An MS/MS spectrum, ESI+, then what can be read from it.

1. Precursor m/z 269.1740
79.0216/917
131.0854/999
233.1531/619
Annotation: Best ion formula, uncertain: C15H25O4+. Another ion of the same compound would help confirm this. Estimated probability 0.71.
